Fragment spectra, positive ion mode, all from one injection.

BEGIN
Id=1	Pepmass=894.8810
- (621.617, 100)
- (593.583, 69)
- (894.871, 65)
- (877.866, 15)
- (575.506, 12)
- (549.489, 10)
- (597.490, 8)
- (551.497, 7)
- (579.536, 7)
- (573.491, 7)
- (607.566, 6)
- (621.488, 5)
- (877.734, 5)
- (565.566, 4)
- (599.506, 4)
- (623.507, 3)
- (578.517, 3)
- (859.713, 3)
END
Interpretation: Formula: undetermined. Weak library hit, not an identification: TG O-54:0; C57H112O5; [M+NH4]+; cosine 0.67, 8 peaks. Observed at 704 s.

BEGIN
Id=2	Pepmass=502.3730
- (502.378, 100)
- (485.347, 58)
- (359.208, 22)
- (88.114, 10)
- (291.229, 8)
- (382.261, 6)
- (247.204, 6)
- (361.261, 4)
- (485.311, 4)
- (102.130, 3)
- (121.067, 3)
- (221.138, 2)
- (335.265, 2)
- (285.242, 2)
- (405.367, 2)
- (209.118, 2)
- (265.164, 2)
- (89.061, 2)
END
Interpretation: Mass differences fit NH3 to 485.347. Formula: undetermined. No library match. Observed at 711 s.

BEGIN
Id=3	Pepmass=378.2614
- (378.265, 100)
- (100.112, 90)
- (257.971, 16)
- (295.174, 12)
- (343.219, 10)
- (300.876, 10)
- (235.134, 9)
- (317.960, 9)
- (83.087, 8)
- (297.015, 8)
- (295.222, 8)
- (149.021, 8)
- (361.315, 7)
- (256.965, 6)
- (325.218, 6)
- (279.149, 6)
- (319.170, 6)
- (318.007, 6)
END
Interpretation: Small ions: 100.112 C6H14N+. Tentative formulas, best first: C22H36NO4+ (31% of fragment height). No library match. Observed at 721 s.

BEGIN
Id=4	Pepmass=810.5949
- (810.600, 100) (C46H85NO8P+ (precursor))
- (184.073, 14) (C5H15NO4P+)
- (793.793, 10)
- (750.583, 1) (C44H81NO6P+ (C2H4O2 lost))
- (807.991, 1)
END
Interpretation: Tentative composition C46H85NO8P+. This scan alone may not settle the call. Confidence 0.67. Observed at 668 s.

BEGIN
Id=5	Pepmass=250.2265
- (250.226, 100) (C15H28N3+ (precursor))
- (208.181, 60) (C12H22N3+ (C3H6 lost))
- (166.134, 54) (C9H16N3+ (C6H12 lost))
- (124.086, 33) (C6H10N3+)
- (167.153, 5)
- (108.081, 4) (C7H10N+)
- (123.078, 3)
- (83.062, 2)
- (165.126, 2)
- (125.108, 2)
- (148.951, 2)
- (233.126, 2)
- (149.107, 2)
- (95.084, 2)
- (151.122, 2)
- (208.139, 1)
END
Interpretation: Likely formula C15H27N3 ([M+H]+, ion C15H28N3+). Confidence 0.72. Observed at 706 s.

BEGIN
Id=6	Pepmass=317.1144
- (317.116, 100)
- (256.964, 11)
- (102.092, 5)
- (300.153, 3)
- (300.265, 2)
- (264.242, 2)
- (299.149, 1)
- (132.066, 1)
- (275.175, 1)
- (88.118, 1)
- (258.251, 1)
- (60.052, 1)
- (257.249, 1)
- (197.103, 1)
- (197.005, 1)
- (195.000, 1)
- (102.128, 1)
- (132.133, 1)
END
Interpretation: Small ions: 132.066 C5H10NO3+, 102.128 C6H16N+. Formula: undetermined. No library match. Observed at 711 s.

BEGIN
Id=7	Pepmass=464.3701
- (464.371, 100) (C28H50NO4+ (precursor))
- (74.097, 64) (C4H12N+)
- (447.127, 13)
- (404.357, 6)
- (88.114, 5)
- (149.021, 4)
- (447.100, 3)
- (429.235, 3)
- (377.246, 3)
- (447.346, 1)
END
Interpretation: Tentative composition C28H50NO4+. This scan alone may not settle the call. Confidence 0.68. Observed at 673 s.

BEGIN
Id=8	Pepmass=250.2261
- (250.227, 100) (C15H28N3+ (precursor))
- (208.180, 53) (C12H22N3+ (C3H6 lost))
- (166.134, 53) (C9H16N3+ (C6H12 lost))
- (124.088, 33)
- (215.126, 6)
- (167.157, 4)
- (123.079, 3)
- (84.084, 2)
- (108.082, 2)
- (165.139, 2)
- (107.061, 2)
- (125.105, 1)
- (58.070, 1)
- (191.164, 1)
- (150.099, 1)
END
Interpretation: Likely formula C15H27N3 ([M+H]+, ion C15H28N3+). Confidence 0.87. Observed at 658 s.

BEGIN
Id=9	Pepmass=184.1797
- (184.181, 100) (C10H22N3+ (precursor))
- (101.108, 59) (C5H13N2+ (C5H9N lost))
- (84.082, 17) (C5H10N+)
- (59.061, 5) (C2H7N2+)
- (165.965, 4)
- (124.942, 3)
- (82.998, 3)
- (124.027, 2)
- (125.108, 2)
- (121.033, 2)
- (141.969, 2)
- (125.113, 2)
- (142.083, 2)
- (141.099, 2)
- (123.956, 2)
- (83.065, 1)
- (167.034, 1)
END
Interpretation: Tentative composition C10H22N3+. Confidence 0.84. Observed at 688 s.

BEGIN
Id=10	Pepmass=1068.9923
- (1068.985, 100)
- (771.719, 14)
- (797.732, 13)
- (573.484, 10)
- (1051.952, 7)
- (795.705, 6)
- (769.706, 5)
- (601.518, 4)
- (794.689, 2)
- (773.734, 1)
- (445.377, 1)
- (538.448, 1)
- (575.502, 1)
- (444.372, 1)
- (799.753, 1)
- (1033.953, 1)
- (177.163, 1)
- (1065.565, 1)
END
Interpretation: Tentative composition C69H130NO6+. Observed at 718 s.

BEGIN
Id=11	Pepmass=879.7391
- (879.749, 100) (C55H100NaO6+ (precursor))
- (606.552, 18)
- (578.523, 17)
- (580.534, 17)
- (579.529, 15) (C35H72NaO4+)
- (605.547, 12) (C37H74NaO4+)
- (577.519, 8)
- (604.537, 3)
- (623.499, 2) (C39H68NaO4+)
- (597.479, 2)
- (862.787, 1)
- (599.501, 1)
- (575.498, 1) (C35H68NaO4+)
- (603.535, 1)
- (601.520, 1)
- (876.942, 1)
- (552.504, 1)
END
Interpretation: Tentative composition C55H100NaO6+. The call may need more than this one scan. Confidence 0.63. Observed at 669 s.

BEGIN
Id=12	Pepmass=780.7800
- (763.753, 100) (C50H99O4+ (NH3 lost))
- (780.779, 23) (C50H102NO4+ (precursor))
- (239.235, 6)
- (257.251, 4)
- (525.522, 4)
- (507.511, 3)
END
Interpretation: Likely formula C50H98O4 ([M+NH4]+, ion C50H102NO4+). Likely class: Fatty Acyls. Confidence 0.92. Observed at 656 s.
Chance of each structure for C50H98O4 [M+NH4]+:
  18-hexadecanoyloxyoctadecyl hexadecanoate, CCCCCCCCCCCCCCCC(=O)OCCCCCCCCCCCCCCCCCCOC(=O)CCCCCCCCCCCCCCC (19%)
  CCCCCCCCCCCCCCCC(=O)OCCCCCCCCCCCCCCCCCCCCCCCCCCCCCCCCCC(=O)O (in silico) (5%)
  CCCCCCCCCCCCCCCCOC(=O)CCCCCCCCCCC(CCCCCC)OC(=O)CCCCCCCCCCCCCCC (in silico) (3%)
  other (73%)

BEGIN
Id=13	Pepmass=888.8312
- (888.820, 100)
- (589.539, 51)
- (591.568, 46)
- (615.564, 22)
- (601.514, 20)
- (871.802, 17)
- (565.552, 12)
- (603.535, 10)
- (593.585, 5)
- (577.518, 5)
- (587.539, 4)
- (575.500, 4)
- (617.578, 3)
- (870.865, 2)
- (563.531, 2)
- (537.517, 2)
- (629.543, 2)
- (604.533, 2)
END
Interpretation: Tentative composition C57H110NO5+. This scan alone may not settle the call. Observed at 661 s.

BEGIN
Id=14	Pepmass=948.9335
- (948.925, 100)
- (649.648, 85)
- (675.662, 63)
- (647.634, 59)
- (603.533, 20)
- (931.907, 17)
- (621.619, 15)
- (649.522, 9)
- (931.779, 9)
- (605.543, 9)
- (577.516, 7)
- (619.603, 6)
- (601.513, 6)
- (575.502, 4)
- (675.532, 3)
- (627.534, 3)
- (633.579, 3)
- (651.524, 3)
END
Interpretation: Mass differences fit NH3 to 931.907. Formula: undetermined. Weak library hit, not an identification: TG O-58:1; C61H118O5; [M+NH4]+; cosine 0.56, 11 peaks. Observed at 722 s.

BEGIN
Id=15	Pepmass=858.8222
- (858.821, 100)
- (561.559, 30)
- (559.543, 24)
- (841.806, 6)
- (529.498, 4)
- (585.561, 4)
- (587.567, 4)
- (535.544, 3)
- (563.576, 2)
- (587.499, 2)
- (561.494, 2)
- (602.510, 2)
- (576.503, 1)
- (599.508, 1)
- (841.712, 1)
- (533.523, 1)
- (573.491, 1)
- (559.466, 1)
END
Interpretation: Formula: undetermined. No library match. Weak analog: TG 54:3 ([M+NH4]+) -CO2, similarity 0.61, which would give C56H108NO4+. Observed at 671 s.

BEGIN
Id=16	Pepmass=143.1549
- (143.154, 100) (C8H19N2+ (precursor))
- (101.107, 11) (C5H13N2+ (C3H6 lost))
- (59.063, 11)
- (84.082, 7) (C5H10N+ (C3H9N lost))
- (102.093, 1)
- (60.082, 1)
- (60.047, 1)
END
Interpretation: Tentative composition C8H19N2+. This scan alone may not settle the call. Confidence 0.71. Observed at 675 s.

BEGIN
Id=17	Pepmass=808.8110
- (535.544, 100) (C36H71O2+)
- (808.808, 74) (C52H106NO4+ (precursor))
- (184.074, 11)
- (479.480, 6) (C32H63O2+)
- (507.513, 4)
- (563.586, 3)
- (749.503, 3)
- (257.245, 2)
END
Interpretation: Likely formula C52H102O4 ([M+NH4]+, ion C52H106NO4+). Likely class: Fatty Acyls. Confidence 0.80. Observed at 680 s.
Chance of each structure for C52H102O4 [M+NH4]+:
  2-hexadecanoyloxyicosyl hexadecanoate, CCCCCCCCCCCCCCCCCCC(COC(=O)CCCCCCCCCCCCCCC)OC(=O)CCCCCCCCCCCCCCC (14%)
  CCCCCCCCCCCCCCCCCCOC(=O)CCCCCCCCCCC(CCCCCC)OC(=O)CCCCCCCCCCCCCCC (in silico) (3%)
  other (83%)

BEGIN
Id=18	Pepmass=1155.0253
- (1155.026, 100) (C73H136NO8+ (precursor))
- (855.744, 20) (C55H99O6+)
- (881.760, 18) (C57H101O6+)
- (577.517, 7)
- (1138.002, 6) (C73H133O8+ (NH3 lost))
- (603.538, 5)
- (853.726, 5) (C55H97O6+)
- (601.520, 4)
- (575.503, 4)
- (857.759, 3) (C55H101O6+)
- (605.550, 3)
- (599.510, 3)
- (627.529, 2)
- (827.711, 2) (C53H95O6+)
- (876.806, 1) (C55H106NO6+)
- (831.746, 1) (C53H99O6+)
- (573.483, 1)
- (631.563, 1)
END
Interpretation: Tentatively CCCCCC=CCC=CCCCCCCCC(=O)OCC(COC(=O)CCCCCCCC=CCC=CCCCCC)OC(=O)CCCCCC(CCCCCCCCCCC)OC(=O)CCCCCCCCCCCCCCC or a related isomer (C73H132O8, [M+NH4]+). Likely class: Glycerolipids. Confidence 0.53. Observed at 672 s.
Chance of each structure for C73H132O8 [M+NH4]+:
  CCCCCC=CCC=CCCCCCCCC(=O)OCC(COC(=O)CCCCCCCC=CCC=CCCCCC)OC(=O)CCCCCCCC(CCCCCCCCC)OC(=O)CCCCCCCCCCCCCCC (22%)
  CCCCCC=CCC=CCCCCCCCC(=O)OCC(COC(=O)CCCCCCCC=CCC=CCCCCC)OC(=O)CCCCCC(CCCCCCCCCCC)OC(=O)CCCCCCCCCCCCCCC (18%)
  CCCCCC=CCC=CCCCCCCCC(=O)OCC(COC(=O)CCCCCCCC=CCC=CCCCCC)OC(=O)CCCC(CCCCCCCCCCCCC)OC(=O)CCCCCCCCCCCCCCC (13%)
  other (47%)

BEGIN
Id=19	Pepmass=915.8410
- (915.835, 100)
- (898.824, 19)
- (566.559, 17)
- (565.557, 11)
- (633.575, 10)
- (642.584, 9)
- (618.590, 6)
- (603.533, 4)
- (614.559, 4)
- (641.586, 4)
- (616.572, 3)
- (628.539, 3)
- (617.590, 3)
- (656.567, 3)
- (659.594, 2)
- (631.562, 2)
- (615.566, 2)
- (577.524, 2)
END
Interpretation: Tentative composition C59H111O6+. This ion alone may not settle the call. Observed at 663 s.

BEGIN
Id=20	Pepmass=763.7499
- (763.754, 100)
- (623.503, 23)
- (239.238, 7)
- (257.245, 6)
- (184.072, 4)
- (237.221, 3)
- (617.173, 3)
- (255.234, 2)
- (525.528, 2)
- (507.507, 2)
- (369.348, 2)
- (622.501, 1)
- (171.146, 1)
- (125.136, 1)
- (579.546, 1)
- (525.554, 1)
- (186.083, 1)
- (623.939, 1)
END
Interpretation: Tentative composition C50H99O4+. This ion alone may not settle the call. Observed at 656 s.

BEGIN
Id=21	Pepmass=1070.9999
- (1071.002, 100) (C69H132NO6+ (precursor))
- (797.736, 18) (C53H97O4+)
- (575.501, 16)
- (773.736, 15) (C51H97O4+)
- (799.750, 6) (C53H99O4+)
- (771.719, 6) (C51H95O4+)
- (1053.974, 4) (C69H129O6+ (NH3 lost))
- (547.471, 2)
- (825.767, 2) (C55H101O4+)
- (601.517, 1) (C39H69O4+)
- (603.533, 1)
END
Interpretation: Tentative composition C69H132NO6+. Observed at 736 s.

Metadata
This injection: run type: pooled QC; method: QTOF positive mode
Data set: Metabolomics Workbench ST000683 - GNPS - Untargeted Lipidomics for hepatic lipid profile wild type versus knockout
